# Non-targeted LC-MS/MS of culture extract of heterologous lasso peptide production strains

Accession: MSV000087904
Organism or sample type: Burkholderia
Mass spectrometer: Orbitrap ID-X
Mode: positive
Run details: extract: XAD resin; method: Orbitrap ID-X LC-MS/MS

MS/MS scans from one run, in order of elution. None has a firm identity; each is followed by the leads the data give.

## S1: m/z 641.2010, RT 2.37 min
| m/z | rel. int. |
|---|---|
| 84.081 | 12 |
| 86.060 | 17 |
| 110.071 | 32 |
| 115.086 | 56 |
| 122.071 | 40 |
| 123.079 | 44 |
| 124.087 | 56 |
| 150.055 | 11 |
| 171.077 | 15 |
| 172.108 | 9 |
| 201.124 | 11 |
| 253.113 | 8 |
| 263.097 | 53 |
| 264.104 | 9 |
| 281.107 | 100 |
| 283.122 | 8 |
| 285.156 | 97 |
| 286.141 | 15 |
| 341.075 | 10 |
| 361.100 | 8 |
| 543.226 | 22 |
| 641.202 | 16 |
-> Small ions: 172.108 C7H14N3O2+, 171.077 C7H11N2O3+, 124.087 C6H10N3+, 122.071 C6H8N3+, 115.086 C5H11N2O+, 110.071 C5H8N3+, 86.060 C4H8NO+, 84.081 C5H10N+. Often a marker: 110.071 (histidine immonium); isomers are possible. No confident formula. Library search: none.

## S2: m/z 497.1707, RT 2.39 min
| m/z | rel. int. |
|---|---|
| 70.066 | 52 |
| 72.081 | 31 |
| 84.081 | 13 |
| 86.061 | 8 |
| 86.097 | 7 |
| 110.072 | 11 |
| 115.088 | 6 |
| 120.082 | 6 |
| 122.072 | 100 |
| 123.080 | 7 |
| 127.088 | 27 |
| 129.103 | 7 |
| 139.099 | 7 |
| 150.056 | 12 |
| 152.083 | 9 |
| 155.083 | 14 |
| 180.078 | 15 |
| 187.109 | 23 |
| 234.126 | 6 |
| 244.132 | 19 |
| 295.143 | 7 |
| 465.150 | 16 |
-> Small ions: 84.081 C5H10N+, 72.081 C4H10N+, 70.066 C4H8N+. Often a marker: 70.066 (proline immonium); isomers are possible. No confident formula. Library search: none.

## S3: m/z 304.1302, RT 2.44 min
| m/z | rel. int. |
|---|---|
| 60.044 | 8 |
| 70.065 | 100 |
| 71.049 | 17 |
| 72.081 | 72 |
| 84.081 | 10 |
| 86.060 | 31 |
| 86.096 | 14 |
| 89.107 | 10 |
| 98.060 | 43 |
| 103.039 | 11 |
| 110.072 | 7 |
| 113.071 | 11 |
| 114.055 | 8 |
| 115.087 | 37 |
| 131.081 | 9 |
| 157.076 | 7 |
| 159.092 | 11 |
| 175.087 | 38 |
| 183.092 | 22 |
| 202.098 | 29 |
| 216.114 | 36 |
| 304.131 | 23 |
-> Precursor loses C5H7NO3 to 175.087. Ranked ion formulas (unconfirmed): C15H18N3O4+ 0.61. If right, neutral C15H17N3O4, [M+H]+. Under C15H18N3O4+: fragment formulas: 216.114 C12H14N3O+, 202.098 C11H12N3O+, 183.092 C12H11N2+, 175.087 C10H11N2O+, 159.092 C10H11N2+, 157.076 C10H9N2+, 131.081 C5H11N2O2+, 115.087 C5H11N2O+, 114.055 C5H8NO2+, 113.071 C5H9N2O+, 110.072 C5H8N3+, 103.039 C4H7O3+, 98.060 C5H8NO+, 86.096 C5H12N+, 86.060 C4H8NO+, 84.081 C5H10N+, 72.081 C4H10N+, 71.049 C4H7O+, 70.065 C4H8N+, 60.044 C2H6NO+. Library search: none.

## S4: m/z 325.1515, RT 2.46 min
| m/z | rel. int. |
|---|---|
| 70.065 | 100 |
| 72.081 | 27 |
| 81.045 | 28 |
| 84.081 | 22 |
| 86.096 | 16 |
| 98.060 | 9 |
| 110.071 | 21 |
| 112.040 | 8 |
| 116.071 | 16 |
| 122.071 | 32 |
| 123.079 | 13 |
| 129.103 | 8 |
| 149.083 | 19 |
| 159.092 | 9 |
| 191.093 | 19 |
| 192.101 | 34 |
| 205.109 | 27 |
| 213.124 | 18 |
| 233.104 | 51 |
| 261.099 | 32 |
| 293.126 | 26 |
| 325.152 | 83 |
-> Precursor loses C8H13NO5 to 122.071. Small ions: 159.092 C10H11N2+, 129.103 C6H13N2O+, 122.071 C6H8N3+, 116.071 C5H10NO2+, 112.040 C5H6NO2+, 110.071 C5H8N3+, 98.060 C5H8NO+, 86.096 C5H12N+, 84.081 C5H10N+, 81.045 C4H5N2+, 72.081 C4H10N+, 70.065 C4H8N+. Often a marker: 110.071 (histidine immonium), 86.096 (leucine or isoleucine immonium), 84.081 (lysine or pipecolate immonium); isomers are possible. Ranked ion formulas (unconfirmed): C14H21N4O5+ 0.40. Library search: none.

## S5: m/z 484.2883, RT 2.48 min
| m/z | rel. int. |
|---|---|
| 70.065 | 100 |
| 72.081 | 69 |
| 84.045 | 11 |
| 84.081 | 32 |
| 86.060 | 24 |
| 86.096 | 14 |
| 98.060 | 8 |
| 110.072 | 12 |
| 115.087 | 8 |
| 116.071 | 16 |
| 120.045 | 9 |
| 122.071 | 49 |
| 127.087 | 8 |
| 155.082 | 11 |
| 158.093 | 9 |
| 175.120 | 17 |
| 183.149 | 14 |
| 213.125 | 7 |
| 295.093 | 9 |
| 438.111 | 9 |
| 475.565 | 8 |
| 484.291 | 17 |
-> Small ions: 158.093 C6H12N3O2+, 155.082 C7H11N2O2+, 122.071 C6H8N3+, 116.071 C5H10NO2+, 115.087 C5H11N2O+, 110.072 C5H8N3+, 98.060 C5H8NO+, 86.096 C5H12N+, 86.060 C4H8NO+, 84.081 C5H10N+, 84.045 C4H6NO+, 72.081 C4H10N+, 70.065 C4H8N+. Often a marker: 84.081 (lysine or pipecolate immonium), 70.065 (proline immonium); isomers are possible. No confident formula. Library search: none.

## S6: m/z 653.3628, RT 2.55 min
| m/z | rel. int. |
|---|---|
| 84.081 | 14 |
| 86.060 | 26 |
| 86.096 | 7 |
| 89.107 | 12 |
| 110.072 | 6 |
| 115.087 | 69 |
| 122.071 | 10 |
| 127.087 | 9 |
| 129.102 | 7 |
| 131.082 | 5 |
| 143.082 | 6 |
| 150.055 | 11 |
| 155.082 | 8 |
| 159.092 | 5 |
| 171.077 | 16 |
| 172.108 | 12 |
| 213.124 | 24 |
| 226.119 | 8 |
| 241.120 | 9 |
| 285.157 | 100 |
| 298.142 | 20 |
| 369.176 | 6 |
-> Small ions: 172.108 C7H14N3O2+, 171.077 C7H11N2O3+, 159.092 C10H11N2+, 155.082 C7H11N2O2+, 143.082 C6H11N2O2+, 129.102 C6H13N2O+, 127.087 C6H11N2O+, 122.071 C6H8N3+, 115.087 C5H11N2O+, 110.072 C5H8N3+, 89.107 C4H13N2+, 86.096 C5H12N+, 86.060 C4H8NO+, 84.081 C5H10N+. No confident formula. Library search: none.

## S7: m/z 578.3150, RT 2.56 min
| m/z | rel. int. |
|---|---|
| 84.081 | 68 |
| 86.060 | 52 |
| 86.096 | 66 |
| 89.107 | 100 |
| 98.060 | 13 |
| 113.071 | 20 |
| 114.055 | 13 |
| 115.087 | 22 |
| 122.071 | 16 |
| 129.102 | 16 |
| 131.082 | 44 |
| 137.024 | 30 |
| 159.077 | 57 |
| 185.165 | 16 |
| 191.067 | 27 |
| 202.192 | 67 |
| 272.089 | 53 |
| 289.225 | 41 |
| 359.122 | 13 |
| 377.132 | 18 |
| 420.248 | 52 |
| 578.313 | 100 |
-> Ion formula probably C23H44N7O10+. Estimated probability 0.56.
Peaks: 578.313 precursor; 377.132 C15H23NO10+•; 359.122 C15H21NO9+•; 272.089 C11H10N7O2+; 202.192 C10H24N3O+; 191.067 C6H11N2O5+; 185.165 C10H21N2O+; 159.077 C6H11N2O3+; 137.024 C7H5O3+; 131.082 C5H11N2O2+; 129.102 C6H13N2O+; 122.071 C6H8N3+; 115.087 C5H11N2O+; 114.055 C5H8NO2+; 113.071 C5H9N2O+; 98.060 C5H8NO+; 89.107 C4H13N2+; 86.096 C5H12N+; 86.060 C4H8NO+; 84.081 C5H10N+

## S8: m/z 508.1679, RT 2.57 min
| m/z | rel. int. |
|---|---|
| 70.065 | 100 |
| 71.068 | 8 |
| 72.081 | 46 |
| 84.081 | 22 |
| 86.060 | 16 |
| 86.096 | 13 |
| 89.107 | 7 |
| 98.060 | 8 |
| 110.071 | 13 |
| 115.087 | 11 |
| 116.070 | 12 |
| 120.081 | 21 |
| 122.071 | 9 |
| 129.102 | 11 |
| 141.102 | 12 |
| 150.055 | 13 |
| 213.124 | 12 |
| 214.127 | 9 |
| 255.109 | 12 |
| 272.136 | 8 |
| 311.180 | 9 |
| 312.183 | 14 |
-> Ion formula probably C22H30N5O5S2+. Estimated probability 0.52.
Peaks: 214.127 C11H20NOS+; 213.124 C10H17N2O3+; 150.055 C8H8NO2+; 141.102 C7H13N2O+; 129.102 C6H13N2O+; 122.071 C6H8N3+; 120.081 C8H10N+; 116.070 C5H10NO2+; 115.087 C5H11N2O+; 110.071 C5H8N3+; 98.060 C5H8NO+; 89.107 C4H13N2+; 86.096 C5H12N+; 86.060 C4H8NO+; 84.081 C5H10N+; 72.081 C4H10N+; 70.065 C4H8N+

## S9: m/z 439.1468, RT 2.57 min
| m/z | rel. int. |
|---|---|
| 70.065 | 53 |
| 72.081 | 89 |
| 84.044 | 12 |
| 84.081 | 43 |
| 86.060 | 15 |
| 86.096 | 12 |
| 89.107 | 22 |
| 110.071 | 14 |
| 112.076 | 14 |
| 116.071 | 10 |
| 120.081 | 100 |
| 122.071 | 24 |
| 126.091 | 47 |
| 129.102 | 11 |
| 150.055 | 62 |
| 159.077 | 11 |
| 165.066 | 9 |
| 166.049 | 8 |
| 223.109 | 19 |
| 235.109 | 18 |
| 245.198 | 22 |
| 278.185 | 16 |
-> Ranked ion formulas (unconfirmed): C18H23N4O9+ 0.52. If right, neutral C18H22N4O9, [M+H]+. Under C18H23N4O9+: assigned ions: 235.109 C12H15N2O3+, 166.049 C8H8NO3+, 165.066 C8H9N2O2+, 159.077 C6H11N2O3+, 150.055 C8H8NO2+, 129.102 C6H13N2O+, 126.091 C7H12NO+, 122.071 C6H8N3+, 120.081 C8H10N+, 116.071 C5H10NO2+, 112.076 C6H10NO+, 110.071 C5H8N3+, 89.107 C4H13N2+, 86.096 C5H12N+, 86.060 C4H8NO+, 84.081 C5H10N+, 84.044 C4H6NO+, 72.081 C4H10N+, 70.065 C4H8N+. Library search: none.

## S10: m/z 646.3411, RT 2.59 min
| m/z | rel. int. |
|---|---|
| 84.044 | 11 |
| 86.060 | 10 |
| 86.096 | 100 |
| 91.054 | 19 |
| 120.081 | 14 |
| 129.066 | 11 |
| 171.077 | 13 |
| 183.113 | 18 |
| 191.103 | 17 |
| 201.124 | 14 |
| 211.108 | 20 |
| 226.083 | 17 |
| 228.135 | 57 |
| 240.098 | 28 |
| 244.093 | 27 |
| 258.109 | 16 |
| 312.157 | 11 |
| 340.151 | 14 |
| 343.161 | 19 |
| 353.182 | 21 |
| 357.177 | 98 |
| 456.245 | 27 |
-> Ion formula probably C27H48N7O11+. Estimated probability 0.54.
Peaks: 343.161 C14H23N4O6+; 258.109 C10H16N3O5+; 244.093 C9H14N3O5+; 240.098 C10H14N3O4+; 228.135 C10H18N3O3+; 211.108 C10H15N2O3+; 201.124 C9H17N2O3+; 191.103 C7H15N2O4+; 183.113 C9H15N2O2+; 171.077 C7H11N2O3+; 129.066 C5H9N2O2+; 120.081 C8H10N+; 91.054 C7H7+; 86.096 C5H12N+; 86.060 C4H8NO+; 84.044 C4H6NO+

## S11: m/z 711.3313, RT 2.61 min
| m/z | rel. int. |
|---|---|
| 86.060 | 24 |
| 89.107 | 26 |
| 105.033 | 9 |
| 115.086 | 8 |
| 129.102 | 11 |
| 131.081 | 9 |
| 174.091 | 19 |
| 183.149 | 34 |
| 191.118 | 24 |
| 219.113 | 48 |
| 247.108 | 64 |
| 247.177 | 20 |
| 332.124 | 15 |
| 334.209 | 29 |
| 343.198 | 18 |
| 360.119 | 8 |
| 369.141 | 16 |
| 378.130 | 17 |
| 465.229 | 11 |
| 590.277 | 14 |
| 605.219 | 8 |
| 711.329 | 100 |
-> Small ions: 131.081 C5H11N2O2+, 129.102 C6H13N2O+, 115.086 C5H11N2O+, 89.107 C4H13N2+, 86.060 C4H8NO+. No confident formula. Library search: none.

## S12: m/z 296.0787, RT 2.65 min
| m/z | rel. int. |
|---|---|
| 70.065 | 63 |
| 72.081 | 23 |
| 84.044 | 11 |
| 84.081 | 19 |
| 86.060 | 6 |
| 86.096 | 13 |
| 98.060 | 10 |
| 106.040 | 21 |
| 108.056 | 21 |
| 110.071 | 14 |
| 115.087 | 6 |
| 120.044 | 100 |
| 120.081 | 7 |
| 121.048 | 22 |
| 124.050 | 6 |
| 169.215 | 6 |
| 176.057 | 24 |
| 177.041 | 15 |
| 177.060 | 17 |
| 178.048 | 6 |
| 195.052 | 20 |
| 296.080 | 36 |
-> Ion formula probably C14H10N5O3+. This ion alone may not settle the call.

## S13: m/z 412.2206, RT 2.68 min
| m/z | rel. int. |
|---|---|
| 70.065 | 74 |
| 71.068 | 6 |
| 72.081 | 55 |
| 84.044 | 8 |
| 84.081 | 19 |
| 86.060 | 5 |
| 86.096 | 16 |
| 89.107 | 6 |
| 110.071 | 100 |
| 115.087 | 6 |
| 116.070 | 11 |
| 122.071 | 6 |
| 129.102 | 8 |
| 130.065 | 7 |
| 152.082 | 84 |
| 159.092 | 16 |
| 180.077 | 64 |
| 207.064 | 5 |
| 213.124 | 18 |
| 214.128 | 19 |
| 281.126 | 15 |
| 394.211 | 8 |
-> Small ions: 159.092 C10H11N2+, 152.082 C7H10N3O+, 130.065 C9H8N+, 129.102 C6H13N2O+, 122.071 C6H8N3+, 116.070 C5H10NO2+, 115.087 C5H11N2O+, 110.071 C5H8N3+, 89.107 C4H13N2+, 86.096 C5H12N+, 86.060 C4H8NO+, 84.081 C5H10N+, 84.044 C4H6NO+, 72.081 C4H10N+, 70.065 C4H8N+. Often a marker: 159.092 (tryptophan immonium), 110.071 (histidine immonium), 86.096 (leucine or isoleucine immonium); isomers are possible. No confident formula. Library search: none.

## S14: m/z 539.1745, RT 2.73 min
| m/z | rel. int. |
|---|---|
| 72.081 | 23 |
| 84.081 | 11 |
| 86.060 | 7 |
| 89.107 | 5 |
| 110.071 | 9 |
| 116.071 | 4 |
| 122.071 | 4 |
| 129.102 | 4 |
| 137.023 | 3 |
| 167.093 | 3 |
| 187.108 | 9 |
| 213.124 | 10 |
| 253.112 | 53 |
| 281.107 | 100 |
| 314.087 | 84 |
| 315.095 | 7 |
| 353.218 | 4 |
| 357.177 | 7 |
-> Small ions: 110.071 C5H8N3+, 89.107 C4H13N2+, 86.060 C4H8NO+, 84.081 C5H10N+, 72.081 C4H10N+. No confident formula. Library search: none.

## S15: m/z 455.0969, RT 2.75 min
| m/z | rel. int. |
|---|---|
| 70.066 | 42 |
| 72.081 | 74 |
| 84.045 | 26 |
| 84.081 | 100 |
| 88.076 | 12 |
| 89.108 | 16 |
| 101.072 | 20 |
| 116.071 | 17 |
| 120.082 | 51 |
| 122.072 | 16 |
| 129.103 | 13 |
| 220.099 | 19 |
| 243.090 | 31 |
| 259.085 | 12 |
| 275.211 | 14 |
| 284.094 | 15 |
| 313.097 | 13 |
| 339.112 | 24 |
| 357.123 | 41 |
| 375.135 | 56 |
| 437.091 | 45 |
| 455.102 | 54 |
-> Small ions: 88.076 C4H10NO+, 84.081 C5H10N+, 84.045 C4H6NO+, 72.081 C4H10N+, 70.066 C4H8N+. Often a marker: 84.081 (lysine or pipecolate immonium), 84.045 (glutamate or glutamine fragment), 70.066 (proline immonium); isomers are possible. No confident formula. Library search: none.

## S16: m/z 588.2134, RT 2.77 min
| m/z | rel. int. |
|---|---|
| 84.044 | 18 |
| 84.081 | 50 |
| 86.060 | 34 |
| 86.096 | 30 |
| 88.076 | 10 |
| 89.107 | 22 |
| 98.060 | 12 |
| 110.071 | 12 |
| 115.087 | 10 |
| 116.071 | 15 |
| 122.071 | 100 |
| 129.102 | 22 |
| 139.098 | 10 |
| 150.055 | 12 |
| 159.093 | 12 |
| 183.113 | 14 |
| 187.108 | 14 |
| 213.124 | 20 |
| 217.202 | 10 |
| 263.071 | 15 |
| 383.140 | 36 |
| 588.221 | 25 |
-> [M+H]+ of C26H31FN7O6P; best candidate, uncertain: Barasertib, CCN(CCCOc1ccc2c(Nc3cc(CC(=O)Nc4cccc(F)c4)[nH]n3)ncnc2c1)CCOP(=O)(O)O. Estimated probability 0.56.
Possible structures for C26H31FN7O6P [M+H]+ (probability): 56% Barasertib, CCN(CCCOc1ccc2c(Nc3cc(CC(=O)Nc4cccc(F)c4)[nH]n3)ncnc2c1)CCOP(=O)(O)O; 44% other
Peaks: 217.202 C10H25N4O+; 187.108 C8H15N2O3+; 150.055 C8H8NO2+; 139.098 C6H11N4+; 129.102 C6H13N2O+; 122.071 C6H8N3+; 116.071 C5H10NO2+; 115.087 C5H11N2O+; 110.071 C5H8N3+; 98.060 C5H8NO+; 89.107 C4H13N2+; 88.076 C4H10NO+; 86.096 C5H12N+; 86.060 C4H8NO+; 84.081 C5H10N+; 84.044 C4H6NO+

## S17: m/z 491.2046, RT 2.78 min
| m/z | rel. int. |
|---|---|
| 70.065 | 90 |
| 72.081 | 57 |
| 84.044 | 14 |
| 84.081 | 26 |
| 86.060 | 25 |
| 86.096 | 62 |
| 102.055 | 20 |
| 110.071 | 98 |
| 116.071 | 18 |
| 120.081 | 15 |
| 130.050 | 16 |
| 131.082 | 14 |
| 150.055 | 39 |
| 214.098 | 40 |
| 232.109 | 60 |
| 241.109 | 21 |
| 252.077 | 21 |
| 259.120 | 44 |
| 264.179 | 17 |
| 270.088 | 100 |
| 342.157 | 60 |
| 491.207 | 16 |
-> Ion formula probably C25H27N6O5+. Estimated probability 0.83.
Peaks: 491.207 precursor; 270.088 C16H14O4+•; 259.120 C13H15N4O2+; 252.077 C14H10N3O2+; 241.109 C13H13N4O+; 232.109 C12H14N3O2+; 214.098 C12H12N3O+; 150.055 C8H8NO2+; 131.082 C5H11N2O2+; 130.050 C5H8NO3+; 120.081 C8H10N+; 116.071 C5H10NO2+; 110.071 C5H8N3+; 102.055 C4H8NO2+; 86.096 C5H12N+; 86.060 C4H8NO+; 84.081 C5H10N+; 84.044 C4H6NO+; 72.081 C4H10N+; 70.065 C4H8N+

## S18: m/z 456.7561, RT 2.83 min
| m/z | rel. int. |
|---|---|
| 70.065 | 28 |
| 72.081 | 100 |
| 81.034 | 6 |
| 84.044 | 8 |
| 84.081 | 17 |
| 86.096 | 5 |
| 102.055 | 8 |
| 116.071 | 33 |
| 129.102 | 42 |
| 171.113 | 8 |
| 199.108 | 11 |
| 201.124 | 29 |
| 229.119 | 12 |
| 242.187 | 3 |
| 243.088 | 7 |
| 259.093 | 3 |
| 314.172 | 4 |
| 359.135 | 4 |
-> Small ions: 171.113 C8H15N2O2+, 129.102 C6H13N2O+, 116.071 C5H10NO2+, 102.055 C4H8NO2+, 86.096 C5H12N+, 84.081 C5H10N+, 84.044 C4H6NO+, 81.034 C5H5O+, 72.081 C4H10N+, 70.065 C4H8N+. Often a marker: 84.081 (lysine or pipecolate immonium), 70.065 (proline immonium); isomers are possible. No confident formula. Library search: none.

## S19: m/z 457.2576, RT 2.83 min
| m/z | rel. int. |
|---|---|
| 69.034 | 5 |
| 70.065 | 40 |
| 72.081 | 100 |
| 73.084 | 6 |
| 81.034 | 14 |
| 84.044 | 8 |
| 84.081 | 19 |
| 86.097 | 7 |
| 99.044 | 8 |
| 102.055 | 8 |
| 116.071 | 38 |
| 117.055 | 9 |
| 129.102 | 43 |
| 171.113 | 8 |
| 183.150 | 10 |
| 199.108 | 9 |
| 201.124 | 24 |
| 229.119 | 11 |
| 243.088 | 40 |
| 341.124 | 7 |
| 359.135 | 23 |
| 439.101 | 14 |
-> Small ions: 171.113 C8H15N2O2+, 129.102 C6H13N2O+, 117.055 C5H9O3+, 116.071 C5H10NO2+, 102.055 C4H8NO2+, 99.044 C5H7O2+, 86.097 C5H12N+, 84.081 C5H10N+, 84.044 C4H6NO+, 81.034 C5H5O+, 72.081 C4H10N+, 70.065 C4H8N+, 69.034 C4H5O+. Often a marker: 84.081 (lysine or pipecolate immonium), 70.065 (proline immonium); isomers are possible. No confident formula. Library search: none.

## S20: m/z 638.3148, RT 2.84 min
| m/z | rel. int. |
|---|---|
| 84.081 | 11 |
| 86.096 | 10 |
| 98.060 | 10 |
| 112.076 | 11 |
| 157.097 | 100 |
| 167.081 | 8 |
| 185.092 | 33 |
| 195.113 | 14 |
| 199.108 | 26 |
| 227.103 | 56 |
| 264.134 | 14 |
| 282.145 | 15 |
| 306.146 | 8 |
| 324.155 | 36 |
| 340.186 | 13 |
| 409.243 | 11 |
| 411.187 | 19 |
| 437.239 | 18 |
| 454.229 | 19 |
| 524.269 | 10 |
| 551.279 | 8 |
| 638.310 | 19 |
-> Small ions: 167.081 C8H11N2O2+, 157.097 C7H13N2O2+, 112.076 C6H10NO+, 98.060 C5H8NO+, 86.096 C5H12N+, 84.081 C5H10N+. Ranked ion formulas (unconfirmed): C27H48N3O14+ 0.16. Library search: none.

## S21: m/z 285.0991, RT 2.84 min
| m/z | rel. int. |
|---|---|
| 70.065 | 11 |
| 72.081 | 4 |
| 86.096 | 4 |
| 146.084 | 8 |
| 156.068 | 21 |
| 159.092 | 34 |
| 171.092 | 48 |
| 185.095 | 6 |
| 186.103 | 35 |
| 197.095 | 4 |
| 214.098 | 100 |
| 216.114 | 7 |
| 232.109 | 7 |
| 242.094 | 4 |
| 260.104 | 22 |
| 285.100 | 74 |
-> Ranked ion formulas (unconfirmed): C14H13N4O3+ 0.81. If right, neutral C14H12N4O3, [M+H]+. Under C14H13N4O3+: main product ions: 214.098 C12H12N3O+, 186.103 C11H12N3+, 171.092 C11H11N2+, 159.092 C10H11N2+, 70.065 C4H8N+. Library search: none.

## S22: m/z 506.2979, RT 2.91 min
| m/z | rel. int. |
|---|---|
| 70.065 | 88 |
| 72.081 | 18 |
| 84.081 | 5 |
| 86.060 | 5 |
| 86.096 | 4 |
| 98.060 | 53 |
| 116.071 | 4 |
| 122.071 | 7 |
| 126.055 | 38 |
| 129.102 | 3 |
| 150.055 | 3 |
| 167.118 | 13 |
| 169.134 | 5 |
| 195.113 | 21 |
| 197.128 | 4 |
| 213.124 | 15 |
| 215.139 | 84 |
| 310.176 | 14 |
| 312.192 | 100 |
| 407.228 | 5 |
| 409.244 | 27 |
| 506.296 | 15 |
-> Ion formula probably C25H40N5O6+. This ion alone may not settle the call. Estimated probability 0.83.
Peaks: 506.296 precursor; 409.244 C20H33N4O5+ (C5H7NO lost); 407.228 C20H31N4O5+ (C5H9NO lost); 312.192 C15H26N3O4+; 310.176 C15H24N3O4+; 215.139 C10H19N2O3+; 213.124 C10H17N2O3+; 195.113 C10H15N2O2+; 169.134 C9H17N2O+; 167.118 C9H15N2O+; 126.055 C6H8NO2+; 122.071 C6H8N3+; 116.071 C5H10NO2+; 98.060 C5H8NO+; 86.060 C4H8NO+; 84.081 C5H10N+; 72.081 C4H10N+; 70.065 C4H8N+
